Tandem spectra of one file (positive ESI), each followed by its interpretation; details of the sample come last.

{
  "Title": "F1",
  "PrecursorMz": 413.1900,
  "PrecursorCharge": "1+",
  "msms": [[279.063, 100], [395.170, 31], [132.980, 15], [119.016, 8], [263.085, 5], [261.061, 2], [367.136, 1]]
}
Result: Best ion formula, uncertain: C22H30NaO6+. This scan alone may not settle the call. Some main peaks are unassigned, so the spectrum may be mixed. Eluted at 12.6 min.

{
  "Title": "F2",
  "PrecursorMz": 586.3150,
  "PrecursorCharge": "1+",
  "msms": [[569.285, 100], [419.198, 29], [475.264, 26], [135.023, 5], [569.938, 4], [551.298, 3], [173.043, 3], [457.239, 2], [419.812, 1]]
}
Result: Composition C36H44NO6+; not identified further. This scan alone may not settle the call. Eluted at 12.6 min.

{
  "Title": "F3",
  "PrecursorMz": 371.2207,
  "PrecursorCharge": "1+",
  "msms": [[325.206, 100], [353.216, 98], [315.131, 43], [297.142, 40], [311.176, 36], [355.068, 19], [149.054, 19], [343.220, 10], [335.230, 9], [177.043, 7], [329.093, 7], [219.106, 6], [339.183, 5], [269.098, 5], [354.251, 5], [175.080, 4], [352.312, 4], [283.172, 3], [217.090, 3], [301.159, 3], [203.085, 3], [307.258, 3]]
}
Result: Best ion formula, uncertain: C23H31O4+. Some main peaks are unassigned, so the spectrum may be mixed. Eluted at 12.6 min.

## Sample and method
Source: Homo sapiens
MS platform: LTQ Orbitrap Velos
Preparation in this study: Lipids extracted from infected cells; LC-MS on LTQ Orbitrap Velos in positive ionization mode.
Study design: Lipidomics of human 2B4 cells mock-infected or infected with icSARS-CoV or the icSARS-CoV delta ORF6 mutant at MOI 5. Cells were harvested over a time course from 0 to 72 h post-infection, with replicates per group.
Sample: strain: 2B4; treatment: icSARS-CoV infection; material: cells; method: lipidomics, positive ionization, LTQ Orbitrap Velos; dose: MOI 5; time: 36 h post-infection
Study: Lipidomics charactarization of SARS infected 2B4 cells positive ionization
Keywords: proteomics
MassIVE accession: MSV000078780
